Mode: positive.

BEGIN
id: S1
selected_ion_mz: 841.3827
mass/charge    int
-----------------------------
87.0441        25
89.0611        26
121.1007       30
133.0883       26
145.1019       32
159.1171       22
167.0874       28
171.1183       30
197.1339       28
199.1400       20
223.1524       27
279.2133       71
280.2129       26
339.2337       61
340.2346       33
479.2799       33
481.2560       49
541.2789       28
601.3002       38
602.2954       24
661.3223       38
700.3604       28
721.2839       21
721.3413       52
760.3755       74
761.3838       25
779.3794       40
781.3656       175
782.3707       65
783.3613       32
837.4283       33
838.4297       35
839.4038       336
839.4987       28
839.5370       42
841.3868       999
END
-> Best ion formula, uncertain: C41H54N8NaO10+. A better scan would help confirm this. Observed at 6.0 min.

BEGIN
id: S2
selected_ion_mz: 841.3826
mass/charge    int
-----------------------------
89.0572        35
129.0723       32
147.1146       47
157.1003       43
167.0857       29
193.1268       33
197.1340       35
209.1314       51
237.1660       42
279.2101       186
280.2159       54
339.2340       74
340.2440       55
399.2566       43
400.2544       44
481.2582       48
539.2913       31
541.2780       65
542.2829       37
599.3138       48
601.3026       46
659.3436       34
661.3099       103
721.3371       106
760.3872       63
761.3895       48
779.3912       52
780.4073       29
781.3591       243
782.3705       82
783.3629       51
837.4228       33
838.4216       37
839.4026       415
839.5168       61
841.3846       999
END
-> Best ion formula, uncertain: C41H54N8NaO10+. A better scan would help confirm this. Confidence 0.78. Observed at 6.0 min.
Fragment ions: 157.1003 C12H13+; 167.0857 C13H11+; 209.1314 C16H17+; 237.1660 C7H21N6O3+; 279.2101 C21H27+; 781.3591 C39H50N8NaO8+; 841.3846 precursor

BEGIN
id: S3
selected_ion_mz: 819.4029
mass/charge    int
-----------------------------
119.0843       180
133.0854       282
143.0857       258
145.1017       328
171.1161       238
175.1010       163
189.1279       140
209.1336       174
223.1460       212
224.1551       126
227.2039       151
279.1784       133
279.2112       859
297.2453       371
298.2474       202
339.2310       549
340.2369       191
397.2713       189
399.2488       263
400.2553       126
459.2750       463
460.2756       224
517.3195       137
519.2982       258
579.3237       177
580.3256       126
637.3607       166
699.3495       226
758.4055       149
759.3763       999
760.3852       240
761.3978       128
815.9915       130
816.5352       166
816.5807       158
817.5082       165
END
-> Best ion formula, uncertain: C39H63O18+. A better scan would help confirm this. Confidence 0.76. Observed at 6.0 min.
Fragment ions: 119.0843 C9H11+; 143.0857 C11H11+; 145.1017 C11H13+; 171.1161 C13H15+; 189.1279 C13H17O+; 224.1551 C17H20+•; 279.1784 C13H27O6+; 279.2112 C21H27+; 339.2310 C23H31O2+; 397.2713 C26H37O3+; 459.2750 C27H39O6+; 517.3195 C23H49O12+; 519.2982 C22H47O13+; 579.3237 C24H51O15+; 580.3256 C31H48O10+•; 758.4055 C38H62O15+•; 759.3763 C37H59O16+; 760.3852 C37H60O16+•; 761.3978 C37H61O16+

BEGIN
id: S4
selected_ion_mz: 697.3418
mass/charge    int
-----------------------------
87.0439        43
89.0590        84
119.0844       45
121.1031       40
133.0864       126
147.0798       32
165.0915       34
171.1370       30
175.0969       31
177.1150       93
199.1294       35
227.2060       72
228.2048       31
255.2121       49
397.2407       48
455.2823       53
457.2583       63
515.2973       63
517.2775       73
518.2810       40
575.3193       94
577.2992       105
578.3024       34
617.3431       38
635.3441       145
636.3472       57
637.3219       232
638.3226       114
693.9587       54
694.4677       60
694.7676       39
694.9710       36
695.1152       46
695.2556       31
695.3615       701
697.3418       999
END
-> Best ion formula, uncertain: C33H54NaO14+. A better scan would help confirm this. Observed at 6.0 min.

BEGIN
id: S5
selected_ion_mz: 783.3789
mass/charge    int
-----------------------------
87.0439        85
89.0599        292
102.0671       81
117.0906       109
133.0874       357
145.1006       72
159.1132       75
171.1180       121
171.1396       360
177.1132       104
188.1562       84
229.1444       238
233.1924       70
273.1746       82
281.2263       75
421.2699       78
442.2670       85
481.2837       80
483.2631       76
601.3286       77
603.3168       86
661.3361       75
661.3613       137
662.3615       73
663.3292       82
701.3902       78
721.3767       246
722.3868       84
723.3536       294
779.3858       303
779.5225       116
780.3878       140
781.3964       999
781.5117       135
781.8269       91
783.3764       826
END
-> Precursor loses C2H4O2 to 723.3536. By mass alone: 145.1006 C11H13+, 89.0599 C4H9O2+, 87.0439 C4H7O2+. Commonly read as 89.0599 (polyethylene glycol unit), though other structures fit. Observed at 6.0 min.

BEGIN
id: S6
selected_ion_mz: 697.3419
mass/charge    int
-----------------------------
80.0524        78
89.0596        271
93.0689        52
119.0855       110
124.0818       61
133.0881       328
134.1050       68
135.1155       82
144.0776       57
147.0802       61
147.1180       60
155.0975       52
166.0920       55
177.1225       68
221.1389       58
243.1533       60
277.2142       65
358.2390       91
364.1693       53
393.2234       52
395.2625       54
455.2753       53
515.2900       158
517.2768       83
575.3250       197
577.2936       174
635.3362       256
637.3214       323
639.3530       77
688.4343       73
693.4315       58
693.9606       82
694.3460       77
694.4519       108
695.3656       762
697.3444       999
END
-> Precursor loses C2H4O2 to 637.3214, C6H12O6 to 517.2768. By mass alone: 119.0855 C9H11+, 93.0689 C7H9+, 89.0596 C4H9O2+. Commonly read as 89.0596 (polyethylene glycol unit), though other structures fit. Observed at 6.0 min.

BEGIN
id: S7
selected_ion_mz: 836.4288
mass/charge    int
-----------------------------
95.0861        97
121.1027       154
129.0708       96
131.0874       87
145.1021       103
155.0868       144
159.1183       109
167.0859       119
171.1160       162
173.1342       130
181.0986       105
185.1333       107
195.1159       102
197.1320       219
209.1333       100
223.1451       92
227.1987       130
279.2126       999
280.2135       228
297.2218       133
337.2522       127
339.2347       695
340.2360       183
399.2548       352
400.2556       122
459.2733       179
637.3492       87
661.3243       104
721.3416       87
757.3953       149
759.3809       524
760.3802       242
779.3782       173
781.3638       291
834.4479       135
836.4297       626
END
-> Best ion formula, uncertain: C39H66NO18+. Another ion of the same compound would help confirm this. Observed at 6.0 min.

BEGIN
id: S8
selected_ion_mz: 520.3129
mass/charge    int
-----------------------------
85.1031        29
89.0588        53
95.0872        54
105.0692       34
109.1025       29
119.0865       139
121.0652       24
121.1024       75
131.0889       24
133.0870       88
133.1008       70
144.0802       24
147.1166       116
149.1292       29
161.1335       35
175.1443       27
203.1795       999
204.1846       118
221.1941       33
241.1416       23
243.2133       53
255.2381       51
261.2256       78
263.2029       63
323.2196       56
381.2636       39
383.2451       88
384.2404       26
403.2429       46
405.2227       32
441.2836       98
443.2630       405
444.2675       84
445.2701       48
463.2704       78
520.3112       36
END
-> Ion formula C25H46NO10+; adduct and structure open. A better scan would help confirm this. Confidence 0.93. Observed at 6.0 min.
Fragment ions: 89.0588 C4H9O2+; 147.1166 C11H15+; 203.1795 C15H23+; 323.2196 C19H31O4+; 441.2836 C24H41O7+; 443.2630 C23H39O8+; 520.3112 precursor

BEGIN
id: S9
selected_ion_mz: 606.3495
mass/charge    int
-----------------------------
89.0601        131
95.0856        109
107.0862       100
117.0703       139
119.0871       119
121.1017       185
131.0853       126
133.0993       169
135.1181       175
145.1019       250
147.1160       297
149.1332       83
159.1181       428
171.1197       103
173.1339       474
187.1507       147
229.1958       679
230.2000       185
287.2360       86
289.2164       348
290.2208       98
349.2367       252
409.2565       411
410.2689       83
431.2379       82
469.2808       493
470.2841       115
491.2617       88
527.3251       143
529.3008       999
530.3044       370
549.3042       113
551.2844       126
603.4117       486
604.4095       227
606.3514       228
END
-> Ion formula C29H52NO12+; adduct and structure open. A better scan would help confirm this. Confidence 0.92. Observed at 6.0 min.
Fragment ions: 89.0601 C4H9O2+; 95.0856 C7H11+; 107.0862 C8H11+; 117.0703 C9H9+; 121.1017 C9H13+; 131.0853 C10H11+; 145.1019 C11H13+; 147.1160 C11H15+; 229.1958 C17H25+; 287.2360 C20H31O+; 289.2164 C19H29O2+; 349.2367 C21H33O4+; 409.2565 C23H37O6+; 410.2689 C26H36NO3+; 491.2617 C27H39O8+; 529.3008 C27H45O10+; 606.3514 precursor

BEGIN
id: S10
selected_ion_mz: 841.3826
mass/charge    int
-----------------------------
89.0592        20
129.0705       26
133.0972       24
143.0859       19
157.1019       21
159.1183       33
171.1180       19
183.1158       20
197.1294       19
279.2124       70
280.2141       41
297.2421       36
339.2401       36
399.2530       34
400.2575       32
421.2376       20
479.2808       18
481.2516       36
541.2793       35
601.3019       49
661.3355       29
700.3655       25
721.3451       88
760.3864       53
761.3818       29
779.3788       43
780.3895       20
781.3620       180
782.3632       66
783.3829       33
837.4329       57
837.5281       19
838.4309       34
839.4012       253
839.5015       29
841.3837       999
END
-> Best ion formula, uncertain: C41H54N8NaO10+. A better scan would help confirm this. Confidence 0.77. Observed at 6.0 min.
Fragment ions: 129.0705 C10H9+; 143.0859 C11H11+; 157.1019 C12H13+; 183.1158 C14H15+; 279.2124 C10H27N6O3+; 297.2421 C18H33O3+; 781.3620 C39H50N8NaO8+; 841.3837 precursor

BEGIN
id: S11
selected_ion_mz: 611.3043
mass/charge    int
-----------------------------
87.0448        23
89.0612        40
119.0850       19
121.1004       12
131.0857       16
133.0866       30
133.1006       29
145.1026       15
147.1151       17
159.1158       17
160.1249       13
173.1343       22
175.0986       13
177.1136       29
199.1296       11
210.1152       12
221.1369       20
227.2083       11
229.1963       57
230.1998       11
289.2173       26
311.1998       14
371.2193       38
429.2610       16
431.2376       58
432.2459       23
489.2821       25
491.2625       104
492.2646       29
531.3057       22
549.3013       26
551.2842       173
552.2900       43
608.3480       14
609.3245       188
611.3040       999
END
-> Best ion formula, uncertain: C29H48NaO12+. A better scan would help confirm this. Confidence 0.88. Observed at 6.0 min.
Fragment ions: 87.0448 C4H7O2+; 119.0850 C9H11+; 121.1004 C9H13+; 131.0857 C10H11+; 159.1158 C12H15+; 199.1296 C9H20NaO3+; 221.1369 C10H21O5+; 289.2173 C19H29O2+; 311.1998 C21H27O2+; 371.2193 C21H32NaO4+; 431.2376 C23H36NaO6+; 432.2459 C23H37NaO6+•; 549.3013 C28H46NaO9+; 611.3040 precursor

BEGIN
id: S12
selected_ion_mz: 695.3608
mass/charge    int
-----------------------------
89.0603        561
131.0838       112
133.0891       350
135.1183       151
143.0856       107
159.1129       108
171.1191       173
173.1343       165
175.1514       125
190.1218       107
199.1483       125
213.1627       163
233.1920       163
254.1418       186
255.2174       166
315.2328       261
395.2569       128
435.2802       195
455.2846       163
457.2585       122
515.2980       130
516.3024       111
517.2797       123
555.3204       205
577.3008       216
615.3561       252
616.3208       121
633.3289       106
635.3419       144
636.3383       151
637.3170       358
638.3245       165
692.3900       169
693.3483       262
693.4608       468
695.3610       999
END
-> Best ion formula, uncertain: C34H56NaO13+. A better scan would help confirm this. Observed at 6.0 min.

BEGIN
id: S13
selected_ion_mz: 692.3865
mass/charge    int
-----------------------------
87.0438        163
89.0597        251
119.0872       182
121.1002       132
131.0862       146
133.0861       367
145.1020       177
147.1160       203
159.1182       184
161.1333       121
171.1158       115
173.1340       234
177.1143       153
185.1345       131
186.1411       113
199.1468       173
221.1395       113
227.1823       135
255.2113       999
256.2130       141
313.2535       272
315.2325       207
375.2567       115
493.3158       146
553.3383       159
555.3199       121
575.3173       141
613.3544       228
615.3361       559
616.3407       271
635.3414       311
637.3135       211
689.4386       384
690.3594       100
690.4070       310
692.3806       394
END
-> Best ion formula, uncertain: C33H58NO14+. A better scan would help confirm this. Confidence 0.81. Observed at 6.0 min.
Fragment ions: 87.0438 C4H7O2+; 89.0597 C4H9O2+; 121.1002 C9H13+; 131.0862 C10H11+; 147.1160 C11H15+; 171.1158 C13H15+; 186.1411 C14H18+•; 199.1468 C15H19+; 221.1395 C13H19NO2+•; 255.2113 C19H27+; 313.2535 C22H33O+; 315.2325 C21H31O2+; 375.2567 C26H33NO+•; 493.3158 C28H45O7+; 553.3383 C30H49O9+; 555.3199 C32H45NO7+•; 575.3173 C32H47O9+; 613.3544 C32H53O11+; 615.3361 C31H51O12+; 692.3806 precursor

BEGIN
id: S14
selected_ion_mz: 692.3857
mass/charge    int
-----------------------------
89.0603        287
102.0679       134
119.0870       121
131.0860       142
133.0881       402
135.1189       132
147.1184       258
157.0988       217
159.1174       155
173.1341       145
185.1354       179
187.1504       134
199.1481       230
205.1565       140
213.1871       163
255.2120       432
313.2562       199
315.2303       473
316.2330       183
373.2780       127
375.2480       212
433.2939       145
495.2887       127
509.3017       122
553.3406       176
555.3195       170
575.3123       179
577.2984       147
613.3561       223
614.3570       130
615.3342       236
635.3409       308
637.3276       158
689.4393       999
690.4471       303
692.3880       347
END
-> Best ion formula, uncertain: C33H58NO14+. A better scan would help confirm this. Observed at 6.0 min.

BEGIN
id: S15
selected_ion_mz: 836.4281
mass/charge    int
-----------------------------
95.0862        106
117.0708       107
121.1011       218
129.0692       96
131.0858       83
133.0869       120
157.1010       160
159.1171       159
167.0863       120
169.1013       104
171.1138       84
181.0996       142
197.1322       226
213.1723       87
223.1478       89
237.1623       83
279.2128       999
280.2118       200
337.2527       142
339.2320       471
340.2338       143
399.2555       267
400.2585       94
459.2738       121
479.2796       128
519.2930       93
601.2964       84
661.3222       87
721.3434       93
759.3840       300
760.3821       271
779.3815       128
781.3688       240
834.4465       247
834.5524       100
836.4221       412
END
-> Best ion formula, uncertain: C39H66NO18+. Another ion of the same compound would help confirm this. Confidence 0.67. Observed at 6.0 min.
Fragment ions: 95.0862 C7H11+; 121.1011 C9H13+; 129.0692 C10H9+; 131.0858 C10H11+; 157.1010 C12H13+; 159.1171 C12H15+; 169.1013 C13H13+; 181.0996 C14H13+; 197.1322 C15H17+; 223.1478 C17H19+; 237.1623 C18H21+; 280.2118 C13H30NO5+; 337.2527 C24H33O+; 339.2320 C23H31O2+; 459.2738 C27H39O6+; 519.2930 C29H43O8+; 661.3222 C28H53O17+; 721.3434 C37H53O14+; 759.3840 C33H61NO18+•; 760.3821 C37H60O16+•; 781.3688 C35H59NO18+•; 836.4221 precursor

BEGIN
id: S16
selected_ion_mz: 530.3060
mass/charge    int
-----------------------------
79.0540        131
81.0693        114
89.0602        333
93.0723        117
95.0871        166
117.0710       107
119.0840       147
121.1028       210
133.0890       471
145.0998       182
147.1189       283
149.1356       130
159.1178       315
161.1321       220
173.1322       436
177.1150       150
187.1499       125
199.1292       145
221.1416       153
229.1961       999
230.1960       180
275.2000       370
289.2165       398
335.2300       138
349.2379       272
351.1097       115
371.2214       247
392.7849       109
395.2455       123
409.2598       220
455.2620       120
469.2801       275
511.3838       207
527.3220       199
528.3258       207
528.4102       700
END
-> By mass alone: 173.1322 C13H17+, 161.1321 C12H17+, 89.0602 C4H9O2+, 81.0693 C6H9+, 79.0540 C6H7+. Commonly read as 89.0602 (polyethylene glycol unit), though other structures fit. Observed at 6.0 min.

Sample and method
Species: Homo sapiens
Mass spectrometer: maXis
Study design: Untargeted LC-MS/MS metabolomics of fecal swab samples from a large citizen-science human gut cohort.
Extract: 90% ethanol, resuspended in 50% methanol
Clinical group: unhealthy (not otherwise specified)
Material: feces
Dataset: AmericanGut3K dataset
